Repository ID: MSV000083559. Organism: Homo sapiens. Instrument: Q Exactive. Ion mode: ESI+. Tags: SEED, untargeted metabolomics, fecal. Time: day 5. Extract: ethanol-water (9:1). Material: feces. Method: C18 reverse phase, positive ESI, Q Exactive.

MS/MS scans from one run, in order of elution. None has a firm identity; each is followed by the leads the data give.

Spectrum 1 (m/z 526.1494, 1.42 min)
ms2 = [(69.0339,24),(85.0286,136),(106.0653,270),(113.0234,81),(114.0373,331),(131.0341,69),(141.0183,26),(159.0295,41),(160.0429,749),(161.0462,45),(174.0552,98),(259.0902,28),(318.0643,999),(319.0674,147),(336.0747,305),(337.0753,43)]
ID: Best ion formula, uncertain: C22H28N3O10S+. Confidence 0.70.
Assigned peaks: 336.0747 C12H18NO8S+ | 318.0643 C12H16NO7S+ | 174.0552 C10H8NO2+ | 160.0429 C6H10NO2S+ | 159.0295 C6H7O5+ | 131.0341 C5H7O4+ | 114.0373 C5H8NS+ | 113.0234 C5H5O3+ | 106.0653 C7H8N+ | 85.0286 C4H5O2+

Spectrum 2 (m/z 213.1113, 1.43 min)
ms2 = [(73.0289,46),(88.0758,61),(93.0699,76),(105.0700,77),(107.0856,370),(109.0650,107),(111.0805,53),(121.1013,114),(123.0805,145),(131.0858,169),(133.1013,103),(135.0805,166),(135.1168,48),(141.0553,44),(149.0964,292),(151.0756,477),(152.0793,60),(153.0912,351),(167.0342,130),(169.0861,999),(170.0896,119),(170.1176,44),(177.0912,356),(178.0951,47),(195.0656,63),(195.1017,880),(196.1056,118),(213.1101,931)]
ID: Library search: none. Formula candidates: C11H17O4+ (score 0.90, explains 83%). Under C11H17O4+: fragment formulas: 195.1017 C11H15O3+, 177.0912 C11H13O2+, 169.0861 C9H13O3+, 153.0912 C9H13O2+, 151.0756 C9H11O2+, 149.0964 C10H13O+, 141.0553 C7H9O3+, 135.1168 C10H15+, 135.0805 C9H11O+, 133.1013 C10H13+, 131.0858 C10H11+, 123.0805 C8H11O+, 121.1013 C9H13+, 111.0805 C7H11O+, 109.0650 C7H9O+, 107.0856 C8H11+, 105.0700 C8H9+, 93.0699 C7H9+, 73.0289 C3H5O2+. Losses from the precursor: H2O to 195.1017, 2 H2O to 177.0912, C2H4O2 to 153.0912, CH2O2 + H2O to 149.0964.

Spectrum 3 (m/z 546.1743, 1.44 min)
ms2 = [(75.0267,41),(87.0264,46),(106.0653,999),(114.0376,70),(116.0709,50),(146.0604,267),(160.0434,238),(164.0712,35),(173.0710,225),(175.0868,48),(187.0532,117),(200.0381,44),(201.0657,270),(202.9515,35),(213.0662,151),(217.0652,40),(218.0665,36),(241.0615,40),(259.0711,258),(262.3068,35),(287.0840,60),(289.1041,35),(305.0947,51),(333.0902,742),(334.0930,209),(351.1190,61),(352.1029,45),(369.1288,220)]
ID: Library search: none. Formula: undetermined. Low-mass fragments fit 116.0709 C5H10NO2+, 106.0653 C7H8N+.

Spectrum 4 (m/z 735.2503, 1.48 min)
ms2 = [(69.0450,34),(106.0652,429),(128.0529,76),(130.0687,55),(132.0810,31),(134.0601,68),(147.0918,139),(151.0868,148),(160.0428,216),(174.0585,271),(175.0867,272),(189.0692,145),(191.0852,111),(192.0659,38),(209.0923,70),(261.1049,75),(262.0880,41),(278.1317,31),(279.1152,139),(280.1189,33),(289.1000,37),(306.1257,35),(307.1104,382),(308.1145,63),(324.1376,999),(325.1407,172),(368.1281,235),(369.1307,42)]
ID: Best ion formula, uncertain: C32H43N6O10S2+. Confidence 0.89.
Possible structures for C16H21N3O5S [2M+H]+ (probability): 0.30 CC1(C)SC(C(NC(=O)C(N)c2ccccc2)C(=O)O)NC1C(=O)O | 0.70 something else
Assigned peaks: 262.0880 C5H16N3O9+ | 209.0923 C10H13N2O3+ | 175.0867 C10H11N2O+ | 174.0585 C7H12NO2S+ | 160.0428 C6H10NO2S+ | 151.0868 C8H11N2O+ | 147.0918 C9H11N2+ | 134.0601 C8H8NO+ | 130.0687 C6H12NS+ | 128.0529 C6H10NS+ | 106.0652 C7H8N+

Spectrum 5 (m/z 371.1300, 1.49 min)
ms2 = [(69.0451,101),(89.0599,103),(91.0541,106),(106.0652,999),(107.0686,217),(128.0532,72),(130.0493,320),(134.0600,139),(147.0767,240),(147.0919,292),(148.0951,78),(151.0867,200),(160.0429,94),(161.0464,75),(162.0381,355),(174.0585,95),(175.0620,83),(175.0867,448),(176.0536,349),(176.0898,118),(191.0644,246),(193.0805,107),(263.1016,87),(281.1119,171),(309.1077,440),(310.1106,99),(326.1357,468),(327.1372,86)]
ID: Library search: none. Formula: undetermined. Low-mass fragments fit 151.0867 C8H11N2O+, 147.0919 C9H11N2+, 147.0767 C5H11N2O3+, 130.0493 C5H8NO3+, 106.0652 C7H8N+, 91.0541 C7H7+, 89.0599 C4H9O2+, 69.0451 C3H5N2+.

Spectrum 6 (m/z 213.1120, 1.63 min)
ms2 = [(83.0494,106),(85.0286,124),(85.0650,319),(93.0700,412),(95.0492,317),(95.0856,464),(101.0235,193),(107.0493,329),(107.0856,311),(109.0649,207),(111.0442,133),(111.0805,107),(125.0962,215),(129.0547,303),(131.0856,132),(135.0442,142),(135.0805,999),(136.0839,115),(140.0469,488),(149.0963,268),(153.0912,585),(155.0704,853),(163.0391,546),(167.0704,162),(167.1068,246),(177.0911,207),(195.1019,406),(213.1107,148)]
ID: Composition C11H17O4+; not identified further. This scan alone may not settle the call. Confidence 0.98.
Assigned peaks: 213.1107 C11H17O4+ (precursor) | 195.1019 C11H15O3+ | 177.0911 C11H13O2+ | 167.1068 C10H15O2+ | 167.0704 C9H11O3+ | 155.0704 C8H11O3+ | 153.0912 C9H13O2+ | 149.0963 C10H13O+ | 140.0469 C7H8O3+• | 135.0805 C9H11O+ | 135.0442 C8H7O2+ | 131.0856 C10H11+ | 129.0547 C6H9O3+ | 125.0962 C8H13O+ | 111.0805 C7H11O+ | 111.0442 C6H7O2+ | 109.0649 C7H9O+ | 107.0856 C8H11+ | 107.0493 C7H7O+ | 101.0235 C4H5O3+ | 95.0856 C7H11+ | 95.0492 C6H7O+ | 93.0700 C7H9+ | 85.0650 C5H9O+ | 85.0286 C4H5O2+ | 83.0494 C5H7O+

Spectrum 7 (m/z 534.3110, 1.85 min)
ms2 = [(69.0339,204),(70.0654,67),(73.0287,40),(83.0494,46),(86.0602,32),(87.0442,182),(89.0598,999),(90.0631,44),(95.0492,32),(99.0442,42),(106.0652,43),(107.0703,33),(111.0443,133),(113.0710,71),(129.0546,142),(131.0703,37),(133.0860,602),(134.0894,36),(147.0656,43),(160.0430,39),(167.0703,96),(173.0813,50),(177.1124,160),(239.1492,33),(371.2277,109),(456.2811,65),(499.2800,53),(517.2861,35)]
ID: Best ion formula, uncertain: C22H48NO13+. Confidence 0.51.
Assigned peaks: 456.2811 C20H42NO10+ | 371.2277 C16H35O9+ | 177.1124 C8H17O4+ | 173.0813 C8H13O4+ | 167.0703 C9H11O3+ | 147.0656 C6H11O4+ | 133.0860 C6H13O3+ | 129.0546 C6H9O3+ | 111.0443 C6H7O2+ | 99.0442 C5H7O2+ | 89.0598 C4H9O2+ | 87.0442 C4H7O2+ | 83.0494 C5H7O+ | 73.0287 C3H5O2+ | 69.0339 C4H5O+

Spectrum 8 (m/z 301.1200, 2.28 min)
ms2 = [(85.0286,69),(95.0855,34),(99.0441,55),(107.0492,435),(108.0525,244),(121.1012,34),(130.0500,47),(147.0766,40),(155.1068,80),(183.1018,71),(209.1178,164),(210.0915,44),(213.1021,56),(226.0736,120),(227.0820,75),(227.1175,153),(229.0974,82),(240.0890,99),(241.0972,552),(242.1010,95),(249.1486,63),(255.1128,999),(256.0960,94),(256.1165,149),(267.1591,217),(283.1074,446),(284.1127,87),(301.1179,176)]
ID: Best ion formula, uncertain: C16H17N2O4+. This scan alone may not settle the call. Confidence 0.54.
Assigned peaks: 301.1179 C16H17N2O4+ (precursor) | 283.1074 C16H15N2O3+ | 256.0960 C15H14NO3+ | 255.1128 C15H15N2O2+ | 241.0972 C14H13N2O2+ | 229.0974 C13H13N2O2+ | 227.1175 C14H15N2O+ | 227.0820 C13H11N2O2+ | 226.0736 C13H10N2O2+• | 213.1021 C13H13N2O+ | 210.0915 C14H12NO+ | 130.0500 C5H8NO3+ | 107.0492 C7H7O+ | 99.0441 C5H7O2+ | 85.0286 C4H5O2+

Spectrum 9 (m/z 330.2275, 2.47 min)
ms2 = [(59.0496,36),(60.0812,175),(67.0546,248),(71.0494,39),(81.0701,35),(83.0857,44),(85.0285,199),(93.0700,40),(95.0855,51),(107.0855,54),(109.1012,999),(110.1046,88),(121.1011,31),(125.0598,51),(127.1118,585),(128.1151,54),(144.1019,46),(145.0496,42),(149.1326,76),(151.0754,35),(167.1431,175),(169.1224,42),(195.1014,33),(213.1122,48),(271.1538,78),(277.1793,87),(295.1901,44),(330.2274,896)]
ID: C17H32NO5+; most likely C17H31NO5 as [M+H]+. No structure assigned. Confidence 0.87.
Assigned peaks: 330.2274 C17H32NO5+ (precursor) | 295.1901 C17H27O4+ | 277.1793 C17H25O3+ | 271.1538 C14H23O5+ | 213.1122 C11H17O4+ | 169.1224 C10H17O2+ | 167.1431 C11H19O+ | 149.1326 C11H17+ | 145.0496 C6H9O4+ | 144.1019 C7H14NO2+ | 127.1118 C8H15O+ | 125.0598 C7H9O2+ | 109.1012 C8H13+ | 107.0855 C8H11+ | 95.0855 C7H11+ | 85.0285 C4H5O2+ | 83.0857 C6H11+ | 67.0546 C5H7+ | 60.0812 C3H10N+

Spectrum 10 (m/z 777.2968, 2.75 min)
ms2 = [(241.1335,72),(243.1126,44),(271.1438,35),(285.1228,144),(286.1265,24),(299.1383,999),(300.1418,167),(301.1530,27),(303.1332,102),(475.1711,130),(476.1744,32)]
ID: C39H45N4O13+; most likely C39H44N4O13 as [M+H]+. No structure assigned. Class: Tetrapyrroles and derivatives. Confidence 0.77.
Assigned peaks: 475.1711 C23H27N2O9+ | 303.1332 C16H19N2O4+ | 299.1383 C17H19N2O3+ | 285.1228 C16H17N2O3+ | 243.1126 C14H15N2O2+ | 241.1335 C15H17N2O+

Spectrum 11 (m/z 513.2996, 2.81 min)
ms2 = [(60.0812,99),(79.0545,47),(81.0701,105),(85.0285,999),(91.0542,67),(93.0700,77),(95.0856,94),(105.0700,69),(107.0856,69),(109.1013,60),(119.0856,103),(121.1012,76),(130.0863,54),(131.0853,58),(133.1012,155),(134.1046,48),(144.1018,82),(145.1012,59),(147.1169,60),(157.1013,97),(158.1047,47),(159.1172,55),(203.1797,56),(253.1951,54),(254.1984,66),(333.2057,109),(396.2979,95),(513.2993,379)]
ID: Best ion formula, uncertain: C26H45N2O6S+. This ion alone may not settle the call. Confidence 0.66.
Assigned peaks: 513.2993 C26H45N2O6S+ (precursor) | 333.2057 C20H29O4+ | 253.1951 C19H25+ | 203.1797 C15H23+ | 159.1172 C12H15+ | 157.1013 C12H13+ | 147.1169 C11H15+ | 145.1012 C11H13+ | 144.1018 C7H14NO2+ | 133.1012 C10H13+ | 131.0853 C10H11+ | 130.0863 C6H12NO2+ | 121.1012 C9H13+ | 119.0856 C9H11+ | 109.1013 C8H13+ | 107.0856 C8H11+ | 105.0700 C8H9+ | 95.0856 C7H11+ | 93.0700 C7H9+ | 91.0542 C7H7+ | 85.0285 C4H5O2+ | 81.0701 C6H9+ | 79.0545 C6H7+ | 60.0812 C3H10N+

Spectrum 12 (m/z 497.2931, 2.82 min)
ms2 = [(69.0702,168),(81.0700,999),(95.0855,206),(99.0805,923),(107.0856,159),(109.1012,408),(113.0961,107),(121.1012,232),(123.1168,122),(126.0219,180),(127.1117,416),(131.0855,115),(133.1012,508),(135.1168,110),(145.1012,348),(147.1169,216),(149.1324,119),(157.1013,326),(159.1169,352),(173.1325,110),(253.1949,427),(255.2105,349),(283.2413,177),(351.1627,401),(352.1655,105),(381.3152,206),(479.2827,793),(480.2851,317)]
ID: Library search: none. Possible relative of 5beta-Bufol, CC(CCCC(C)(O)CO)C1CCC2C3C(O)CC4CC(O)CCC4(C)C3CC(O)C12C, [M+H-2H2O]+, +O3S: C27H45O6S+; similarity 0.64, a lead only. Formula candidates: C27H45O6S+ (score 0.59, explains 88%); C30H42ClN2O2+ (score 0.30, explains 95%). Under C27H45O6S+: main product ions: 479.2827 C27H43O5S+, 351.1627 C19H27O4S+, 283.2413 C21H31+, 255.2105 C19H27+, 253.1949 C19H25+, 173.1325 C13H17+, 159.1169 C12H15+, 157.1013 C12H13+, 149.1324 C11H17+, 147.1169 C11H15+, 145.1012 C11H13+, 135.1168 C10H15+, 133.1012 C10H13+, 131.0855 C10H11+, 127.1117 C8H15O+, 123.1168 C9H15+, 121.1012 C9H13+, 113.0961 C7H13O+, 109.1012 C8H13+, 107.0856 C8H11+, 99.0805 C6H11O+, 95.0855 C7H11+, 81.0700 C6H9+, 69.0702 C5H9+. Losses from the precursor: H2O to 479.2827.

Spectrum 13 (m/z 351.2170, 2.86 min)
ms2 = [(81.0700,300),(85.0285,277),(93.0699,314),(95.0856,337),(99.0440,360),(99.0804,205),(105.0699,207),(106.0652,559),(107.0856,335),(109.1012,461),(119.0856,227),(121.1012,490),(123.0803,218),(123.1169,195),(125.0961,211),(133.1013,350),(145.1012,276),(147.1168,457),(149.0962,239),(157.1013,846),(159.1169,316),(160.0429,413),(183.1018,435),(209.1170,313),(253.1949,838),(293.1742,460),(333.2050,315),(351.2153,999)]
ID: C20H31O5+; most likely C20H30O5 as [M+H]+. No structure assigned. Confidence 0.71.
Assigned peaks: 351.2153 C20H31O5+ (precursor) | 333.2050 C20H29O4+ | 293.1742 C17H25O4+ | 253.1949 C19H25+ | 209.1170 C12H17O3+ | 183.1018 C10H15O3+ | 159.1169 C12H15+ | 157.1013 C12H13+ | 149.0962 C10H13O+ | 147.1168 C11H15+ | 145.1012 C11H13+ | 133.1013 C10H13+ | 125.0961 C8H13O+ | 123.1169 C9H15+ | 123.0803 C8H11O+ | 121.1012 C9H13+ | 119.0856 C9H11+ | 109.1012 C8H13+ | 107.0856 C8H11+ | 105.0699 C8H9+ | 99.0804 C6H11O+ | 99.0440 C5H7O2+ | 95.0856 C7H11+ | 93.0699 C7H9+ | 85.0285 C4H5O2+ | 81.0700 C6H9+

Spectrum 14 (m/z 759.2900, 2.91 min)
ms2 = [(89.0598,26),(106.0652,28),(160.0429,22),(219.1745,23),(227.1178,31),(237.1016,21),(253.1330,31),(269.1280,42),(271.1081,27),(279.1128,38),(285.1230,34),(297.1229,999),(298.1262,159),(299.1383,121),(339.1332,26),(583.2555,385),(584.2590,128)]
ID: C39H43N4O12+; most likely C39H42N4O12 as [M+H]+. No structure assigned. Class: Tetrapyrroles and derivatives. Confidence 0.88.
Assigned peaks: 583.2555 C33H35N4O6+ | 299.1383 C17H19N2O3+ | 297.1229 C17H17N2O3+ | 269.1280 C16H17N2O2+

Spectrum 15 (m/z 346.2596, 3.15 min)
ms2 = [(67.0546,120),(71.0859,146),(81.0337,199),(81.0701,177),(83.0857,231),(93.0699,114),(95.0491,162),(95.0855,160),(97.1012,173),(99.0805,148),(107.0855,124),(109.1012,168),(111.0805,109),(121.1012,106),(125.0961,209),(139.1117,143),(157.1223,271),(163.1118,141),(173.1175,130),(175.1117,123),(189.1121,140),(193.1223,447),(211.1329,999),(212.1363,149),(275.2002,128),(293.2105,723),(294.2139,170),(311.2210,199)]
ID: C18H36NO5+; most likely C18H32O5 as [M+NH4]+. No structure assigned. Confidence 0.99.
Assigned peaks: 311.2210 C18H31O4+ | 293.2105 C18H29O3+ | 275.2002 C18H27O2+ | 189.1121 C9H17O4+ | 175.1117 C12H15O+ | 173.1175 C9H17O3+ | 163.1118 C11H15O+ | 157.1223 C9H17O2+ | 139.1117 C9H15O+ | 125.0961 C8H13O+ | 121.1012 C9H13+ | 111.0805 C7H11O+ | 109.1012 C8H13+ | 107.0855 C8H11+ | 99.0805 C6H11O+ | 97.1012 C7H13+ | 95.0855 C7H11+ | 95.0491 C6H7O+ | 93.0699 C7H9+ | 83.0857 C6H11+ | 81.0701 C6H9+ | 81.0337 C5H5O+ | 71.0859 C5H11+ | 67.0546 C5H7+

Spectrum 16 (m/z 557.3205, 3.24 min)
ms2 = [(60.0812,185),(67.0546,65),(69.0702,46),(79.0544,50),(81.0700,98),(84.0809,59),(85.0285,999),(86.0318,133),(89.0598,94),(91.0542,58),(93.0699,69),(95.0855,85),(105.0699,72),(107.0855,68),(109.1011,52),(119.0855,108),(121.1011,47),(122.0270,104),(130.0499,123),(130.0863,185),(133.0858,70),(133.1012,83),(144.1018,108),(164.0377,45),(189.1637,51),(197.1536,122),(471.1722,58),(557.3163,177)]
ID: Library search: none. Formula candidates: C29H46N2NaO7+ (score 0.09, explains 87%). Low-mass fragments fit 133.1012 C10H13+, 130.0863 C6H12NO2+, 130.0499 C5H8NO3+, 119.0855 C9H11+, 109.1011 C8H13+, 107.0855 C8H11+, 105.0699 C8H9+, 95.0855 C7H11+, 93.0699 C7H9+, 91.0542 C7H7+, 89.0598 C4H9O2+, 85.0285 C4H5O2+, 84.0809 C5H10N+, 81.0700 C6H9+, 67.0546 C5H7+, 60.0812 C3H10N+. Commonly read as 85.0285 (the acylcarnitine marker), though other structures fit.

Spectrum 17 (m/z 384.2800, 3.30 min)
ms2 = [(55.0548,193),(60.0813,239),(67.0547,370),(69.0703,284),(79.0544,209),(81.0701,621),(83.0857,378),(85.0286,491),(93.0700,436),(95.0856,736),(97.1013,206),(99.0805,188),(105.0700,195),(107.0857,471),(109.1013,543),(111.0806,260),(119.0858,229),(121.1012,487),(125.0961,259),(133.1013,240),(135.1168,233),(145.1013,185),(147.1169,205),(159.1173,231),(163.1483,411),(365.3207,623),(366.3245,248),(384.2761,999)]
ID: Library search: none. Formula: undetermined. Low-mass fragments fit 163.1483 C12H19+, 159.1173 C12H15+, 147.1169 C11H15+, 145.1013 C11H13+, 135.1168 C10H15+, 133.1013 C10H13+, 125.0961 C8H13O+, 121.1012 C9H13+, 119.0858 C9H11+, 111.0806 C7H11O+, 109.1013 C8H13+, 107.0857 C8H11+, 105.0700 C8H9+, 99.0805 C6H11O+, 97.1013 C7H13+, 95.0856 C7H11+, 93.0700 C7H9+, 85.0286 C4H5O2+, 83.0857 C6H11+, 81.0701 C6H9+, 79.0544 C6H7+, 69.0703 C5H9+, 67.0547 C5H7+, 60.0813 C3H10N+, 55.0548 C4H7+. Commonly read as 85.0286 (the acylcarnitine marker), though other structures fit.

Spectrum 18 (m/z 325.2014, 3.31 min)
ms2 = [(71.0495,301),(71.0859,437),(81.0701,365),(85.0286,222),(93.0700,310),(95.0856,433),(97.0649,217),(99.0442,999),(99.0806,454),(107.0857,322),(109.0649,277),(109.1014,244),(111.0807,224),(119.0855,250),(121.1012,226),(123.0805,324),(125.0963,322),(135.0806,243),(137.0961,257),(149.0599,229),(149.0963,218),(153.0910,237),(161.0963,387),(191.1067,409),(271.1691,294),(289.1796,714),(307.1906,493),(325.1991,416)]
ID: Tentatively the lipid FA 18:4;O3 (C18H28O5, [M+H]+). Confidence 0.56.
Assigned peaks: 325.1991 C18H29O5+ (precursor) | 307.1906 C18H27O4+ | 289.1796 C18H25O3+ | 271.1691 C18H23O2+ | 191.1067 C12H15O2+ | 161.0963 C11H13O+ | 153.0910 C9H13O2+ | 149.0963 C10H13O+ | 149.0599 C9H9O2+ | 137.0961 C9H13O+ | 135.0806 C9H11O+ | 125.0963 C8H13O+ | 123.0805 C8H11O+ | 121.1012 C9H13+ | 119.0855 C9H11+ | 111.0807 C7H11O+ | 109.1014 C8H13+ | 109.0649 C7H9O+ | 107.0857 C8H11+ | 99.0806 C6H11O+ | 99.0442 C5H7O2+ | 97.0649 C6H9O+ | 95.0856 C7H11+ | 93.0700 C7H9+ | 85.0286 C4H5O2+ | 81.0701 C6H9+ | 71.0859 C5H11+ | 71.0495 C4H7O+

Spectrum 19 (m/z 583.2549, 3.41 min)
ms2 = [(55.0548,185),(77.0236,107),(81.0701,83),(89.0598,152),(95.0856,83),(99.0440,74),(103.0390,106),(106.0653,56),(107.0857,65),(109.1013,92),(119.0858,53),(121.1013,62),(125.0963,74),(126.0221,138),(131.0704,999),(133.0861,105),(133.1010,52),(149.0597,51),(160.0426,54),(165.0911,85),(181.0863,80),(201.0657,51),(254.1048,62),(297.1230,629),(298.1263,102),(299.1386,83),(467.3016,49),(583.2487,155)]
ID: Best ion formula, uncertain: C33H35N4O6+. This scan alone may not settle the call. Confidence 0.78.
Assigned peaks: 583.2487 C33H35N4O6+ (precursor) | 299.1386 C17H19N2O3+ | 297.1230 C17H17N2O3+ | 201.0657 C11H9N2O2+ | 181.0863 C10H13O3+ | 165.0911 C10H13O2+ | 149.0597 C9H9O2+ | 133.1010 C10H13+ | 131.0704 C6H11O3+ | 125.0963 C8H13O+ | 121.1013 C9H13+ | 119.0858 C9H11+ | 109.1013 C8H13+ | 107.0857 C8H11+ | 106.0653 C7H8N+ | 103.0390 C4H7O3+ | 99.0440 C5H7O2+ | 95.0856 C7H11+ | 81.0701 C6H9+ | 77.0236 C2H5O3+ | 55.0548 C4H7+
